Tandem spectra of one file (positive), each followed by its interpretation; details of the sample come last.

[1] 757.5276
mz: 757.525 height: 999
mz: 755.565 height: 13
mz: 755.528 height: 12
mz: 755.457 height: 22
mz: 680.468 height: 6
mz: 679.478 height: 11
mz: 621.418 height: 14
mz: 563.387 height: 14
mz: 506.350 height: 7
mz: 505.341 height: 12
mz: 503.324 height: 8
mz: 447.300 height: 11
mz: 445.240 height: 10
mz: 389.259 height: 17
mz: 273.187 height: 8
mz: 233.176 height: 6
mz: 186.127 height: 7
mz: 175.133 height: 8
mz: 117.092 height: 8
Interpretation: Tentative composition C42H75N2NaO6P+. Another ion of the same compound would help confirm this. Elutes at 563 s.
Peak formulas, by exact mass: m/z 757.525 C42H75N2NaO6P+ (precursor); m/z 679.478 C36H69N2NaO6P+ (C6H6 lost); m/z 445.240 C19H39N2NaO6P+; m/z 273.187 C18H25O2+; m/z 175.133 C9H19O3+; m/z 117.092 C6H13O2+

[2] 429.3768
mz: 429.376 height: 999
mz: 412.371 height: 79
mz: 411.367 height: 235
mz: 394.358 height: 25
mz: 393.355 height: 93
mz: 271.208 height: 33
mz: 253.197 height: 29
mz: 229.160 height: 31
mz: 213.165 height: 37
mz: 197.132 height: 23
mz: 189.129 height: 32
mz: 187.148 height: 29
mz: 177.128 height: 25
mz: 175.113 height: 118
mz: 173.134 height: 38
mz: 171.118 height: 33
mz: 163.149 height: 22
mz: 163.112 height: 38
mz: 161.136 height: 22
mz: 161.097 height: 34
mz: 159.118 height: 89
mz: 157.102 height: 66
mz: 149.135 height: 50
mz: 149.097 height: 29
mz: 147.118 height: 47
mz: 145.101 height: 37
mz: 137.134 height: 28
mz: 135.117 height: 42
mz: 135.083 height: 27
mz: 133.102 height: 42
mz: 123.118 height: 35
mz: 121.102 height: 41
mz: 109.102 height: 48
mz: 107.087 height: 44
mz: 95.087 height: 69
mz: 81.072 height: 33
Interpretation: [M+H]+ of C29H48O2; a weak lead is CCC(CCC(C)C1CCC2C3C(=O)C=C4CC(O)CCC4(C)C3CCC12C)C(C)C or something close to it. Class: Steroids and steroid derivatives. Elutes at 564 s.
Possible structures for C29H48O2 [M+H]+ (probability): CCC(CCC(C)C1CCC2C3C(=O)C=C4CC(O)CCC4(C)C3CCC12C)C(C)C: 0.35; CCC(CCC(C)C1CCC2C3C(C=O)=C4CC(O)CCC4(C)C3CCC12C)C(C)C: 0.07; Stigmastane-3,6-dione, CCC(CCC(C)C1CCC2C3CC(=O)C4CC(=O)CCC4(C)C3CCC12C)C(C)C: 0.05; other: 0.53
Peak formulas, by exact mass: m/z 429.376 C29H49O2+ (precursor); m/z 411.367 C29H47O+ (H2O lost); m/z 393.355 C29H45+ (2 H2O lost); m/z 271.208 C19H27O+ (C10H22O lost); m/z 229.160 C16H21O+; m/z 213.165 C16H21+; m/z 197.132 C15H17+; m/z 189.129 C13H17O+; m/z 187.148 C14H19+; m/z 177.128 C12H17O+; m/z 175.113 C12H15O+; m/z 173.134 C13H17+; m/z 171.118 C13H15+; m/z 163.149 C12H19+; m/z 163.112 C11H15O+; m/z 161.097 C11H13O+; m/z 159.118 C12H15+; m/z 157.102 C12H13+; m/z 149.097 C10H13O+; m/z 147.118 C11H15+; m/z 145.101 C11H13+; m/z 137.134 C10H17+; m/z 135.117 C10H15+; m/z 133.102 C10H13+; m/z 123.118 C9H15+; m/z 121.102 C9H13+; m/z 109.102 C8H13+; m/z 107.087 C8H11+; m/z 95.087 C7H11+; m/z 81.072 C6H9+

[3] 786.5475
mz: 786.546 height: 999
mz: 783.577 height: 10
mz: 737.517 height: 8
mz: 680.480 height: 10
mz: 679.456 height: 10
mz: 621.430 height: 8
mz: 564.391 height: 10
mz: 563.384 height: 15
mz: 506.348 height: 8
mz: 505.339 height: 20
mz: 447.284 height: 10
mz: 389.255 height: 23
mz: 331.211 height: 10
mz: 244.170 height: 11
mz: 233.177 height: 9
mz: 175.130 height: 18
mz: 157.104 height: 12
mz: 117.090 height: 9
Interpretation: Tentative composition C44H78NNaO7P+. Another ion of the same compound would help confirm this. Elutes at 574 s.

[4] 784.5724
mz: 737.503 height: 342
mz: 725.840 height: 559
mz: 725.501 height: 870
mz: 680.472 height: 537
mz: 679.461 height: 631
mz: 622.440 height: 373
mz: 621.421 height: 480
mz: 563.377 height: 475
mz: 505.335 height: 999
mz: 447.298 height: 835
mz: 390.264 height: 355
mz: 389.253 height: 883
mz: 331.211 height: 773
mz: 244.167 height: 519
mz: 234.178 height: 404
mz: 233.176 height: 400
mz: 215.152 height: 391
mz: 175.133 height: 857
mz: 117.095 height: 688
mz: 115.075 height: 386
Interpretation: Tentative composition C44H83NO6PS+. A better scan would help confirm this. Elutes at 577 s.

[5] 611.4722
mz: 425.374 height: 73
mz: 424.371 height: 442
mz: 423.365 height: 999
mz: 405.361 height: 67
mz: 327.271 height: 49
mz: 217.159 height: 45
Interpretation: Ion C39H63O5+, likely [M+H]+ of C39H62O5; structure open. Elutes at 579 s.
Peak formulas, by exact mass: m/z 423.365 C30H47O+ (C9H16O4 lost); m/z 405.361 C23H49O5+; m/z 327.271 C23H35O+; m/z 217.159 C15H21O+

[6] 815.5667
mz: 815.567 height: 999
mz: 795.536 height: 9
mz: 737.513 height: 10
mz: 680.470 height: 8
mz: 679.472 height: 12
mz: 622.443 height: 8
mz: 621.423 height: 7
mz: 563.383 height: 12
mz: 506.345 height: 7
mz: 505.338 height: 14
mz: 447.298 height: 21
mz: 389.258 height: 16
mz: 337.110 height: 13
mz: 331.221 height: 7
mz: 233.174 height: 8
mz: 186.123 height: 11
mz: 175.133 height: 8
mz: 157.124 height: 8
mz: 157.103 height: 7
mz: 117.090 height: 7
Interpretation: Tentative composition C46H81NaO8P+. Another ion of the same compound would help confirm this. Elutes at 587 s.
Peak formulas, by exact mass: m/z 815.567 C46H81NaO8P+ (precursor); m/z 505.338 C28H51NaO4P+; m/z 233.174 C12H25O4+; m/z 175.133 C9H19O3+; m/z 157.124 C9H17O2+; m/z 157.103 C12H13+; m/z 117.090 C6H13O2+

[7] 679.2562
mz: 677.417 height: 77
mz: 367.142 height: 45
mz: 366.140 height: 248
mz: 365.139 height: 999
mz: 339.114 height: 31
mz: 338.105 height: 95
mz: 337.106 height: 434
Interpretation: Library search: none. Formula candidates: C31H44NaO15+, score 0.09. Elutes at 597 s.

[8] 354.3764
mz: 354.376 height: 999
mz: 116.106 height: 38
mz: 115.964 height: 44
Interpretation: Ion formula C23H48NO+; adduct and structure open. A better scan would help confirm this. Elutes at 603 s.

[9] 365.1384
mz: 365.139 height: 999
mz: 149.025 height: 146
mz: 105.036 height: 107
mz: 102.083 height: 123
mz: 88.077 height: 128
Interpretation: Tentative composition C20H22NaO5+. A better scan would help confirm this. Elutes at 619 s.

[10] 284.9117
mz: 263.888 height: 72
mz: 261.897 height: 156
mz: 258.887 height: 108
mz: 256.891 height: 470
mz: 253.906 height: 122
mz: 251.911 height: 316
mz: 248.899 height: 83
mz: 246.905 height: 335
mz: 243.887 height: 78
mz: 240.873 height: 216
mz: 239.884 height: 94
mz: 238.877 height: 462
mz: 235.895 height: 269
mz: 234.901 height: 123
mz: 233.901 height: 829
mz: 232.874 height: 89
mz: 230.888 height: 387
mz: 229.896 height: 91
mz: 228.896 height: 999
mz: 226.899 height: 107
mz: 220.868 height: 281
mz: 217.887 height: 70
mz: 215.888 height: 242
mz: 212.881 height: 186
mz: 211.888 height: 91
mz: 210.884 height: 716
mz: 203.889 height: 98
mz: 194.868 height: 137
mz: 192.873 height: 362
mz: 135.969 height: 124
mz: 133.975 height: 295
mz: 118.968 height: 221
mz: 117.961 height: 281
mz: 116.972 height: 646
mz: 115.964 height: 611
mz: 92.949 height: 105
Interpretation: Reads as inorganic or metal-containing ion. Elutes at 625 s.

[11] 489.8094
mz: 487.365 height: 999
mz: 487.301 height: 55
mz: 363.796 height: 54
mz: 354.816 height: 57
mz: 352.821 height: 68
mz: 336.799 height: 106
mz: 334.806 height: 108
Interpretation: Reads as inorganic or metal-containing ion. Elutes at 645 s.

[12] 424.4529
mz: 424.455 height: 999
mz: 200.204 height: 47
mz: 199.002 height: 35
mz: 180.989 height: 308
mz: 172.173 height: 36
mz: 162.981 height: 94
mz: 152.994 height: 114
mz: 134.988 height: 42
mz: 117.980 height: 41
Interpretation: Tentative composition C28H58NO+. A better scan would help confirm this. Elutes at 651 s.

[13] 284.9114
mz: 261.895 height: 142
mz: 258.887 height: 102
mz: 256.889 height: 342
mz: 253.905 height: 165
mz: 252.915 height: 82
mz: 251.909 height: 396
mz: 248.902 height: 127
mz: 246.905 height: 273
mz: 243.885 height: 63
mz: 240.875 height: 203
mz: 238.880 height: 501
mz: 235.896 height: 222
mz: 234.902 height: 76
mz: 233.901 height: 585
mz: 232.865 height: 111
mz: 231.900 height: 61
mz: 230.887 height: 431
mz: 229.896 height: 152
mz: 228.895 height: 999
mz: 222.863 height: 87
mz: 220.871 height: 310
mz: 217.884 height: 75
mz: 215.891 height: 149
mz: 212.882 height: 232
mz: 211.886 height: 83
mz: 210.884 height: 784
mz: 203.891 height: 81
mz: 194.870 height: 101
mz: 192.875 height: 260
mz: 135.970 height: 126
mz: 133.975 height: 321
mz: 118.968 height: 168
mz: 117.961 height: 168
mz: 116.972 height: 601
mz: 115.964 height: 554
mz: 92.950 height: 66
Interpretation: Reads as inorganic or metal-containing ion. Elutes at 657 s.

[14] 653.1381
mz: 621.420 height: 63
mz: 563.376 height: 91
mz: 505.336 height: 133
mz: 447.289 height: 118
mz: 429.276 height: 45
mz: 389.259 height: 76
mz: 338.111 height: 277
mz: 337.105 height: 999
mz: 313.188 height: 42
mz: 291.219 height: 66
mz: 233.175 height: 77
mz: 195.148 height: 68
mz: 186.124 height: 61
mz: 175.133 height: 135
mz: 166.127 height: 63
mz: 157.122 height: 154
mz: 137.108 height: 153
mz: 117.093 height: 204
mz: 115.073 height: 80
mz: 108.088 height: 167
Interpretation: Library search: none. No formula scored well. Elutes at 672 s.

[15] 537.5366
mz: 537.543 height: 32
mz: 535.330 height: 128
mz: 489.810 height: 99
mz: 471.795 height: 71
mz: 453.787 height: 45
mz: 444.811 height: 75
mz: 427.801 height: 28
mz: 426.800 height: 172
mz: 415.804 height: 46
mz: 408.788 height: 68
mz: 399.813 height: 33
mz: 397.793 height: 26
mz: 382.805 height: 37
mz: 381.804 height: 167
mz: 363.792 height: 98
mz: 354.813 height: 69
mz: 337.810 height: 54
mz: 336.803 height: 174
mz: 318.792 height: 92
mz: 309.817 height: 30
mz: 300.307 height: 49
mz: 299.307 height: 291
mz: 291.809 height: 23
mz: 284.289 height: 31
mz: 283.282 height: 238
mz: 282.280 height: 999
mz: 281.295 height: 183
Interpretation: [M+H]+ of C34H68N2O2; a weak lead is N-[2-(hexadecanoylamino)ethyl]hexadecanamide, CCCCCCCCCCCCCCCC(=O)NCCNC(=O)CCCCCCCCCCCCCCC or something close to it. Elutes at 677 s.
Possible structures for C34H68N2O2 [M+H]+ (probability): N-[2-(hexadecanoylamino)ethyl]hexadecanamide, CCCCCCCCCCCCCCCC(=O)NCCNC(=O)CCCCCCCCCCCCCCC: 0.65; other: 0.35
Peak formulas, by exact mass: m/z 299.307 C18H39N2O+; m/z 282.280 C18H36NO+; m/z 281.295 C18H37N2+

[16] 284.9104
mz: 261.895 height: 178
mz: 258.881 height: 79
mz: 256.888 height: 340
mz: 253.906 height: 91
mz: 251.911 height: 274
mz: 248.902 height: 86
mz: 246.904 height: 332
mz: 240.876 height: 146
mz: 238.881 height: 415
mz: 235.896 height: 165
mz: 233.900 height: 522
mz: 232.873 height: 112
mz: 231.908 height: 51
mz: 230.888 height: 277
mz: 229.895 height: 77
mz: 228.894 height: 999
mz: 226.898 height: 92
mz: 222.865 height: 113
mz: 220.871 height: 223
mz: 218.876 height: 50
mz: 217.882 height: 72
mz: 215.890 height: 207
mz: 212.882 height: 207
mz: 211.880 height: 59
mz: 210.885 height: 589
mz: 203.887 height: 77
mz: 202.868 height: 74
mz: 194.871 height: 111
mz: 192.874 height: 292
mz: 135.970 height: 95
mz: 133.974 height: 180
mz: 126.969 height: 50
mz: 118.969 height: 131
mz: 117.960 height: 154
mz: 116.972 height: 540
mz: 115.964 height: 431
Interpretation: Reads as inorganic or metal-containing ion. Elutes at 687 s.

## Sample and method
Organism or sample type: Homo sapiens
Mass spectrometer: maXis
Preparation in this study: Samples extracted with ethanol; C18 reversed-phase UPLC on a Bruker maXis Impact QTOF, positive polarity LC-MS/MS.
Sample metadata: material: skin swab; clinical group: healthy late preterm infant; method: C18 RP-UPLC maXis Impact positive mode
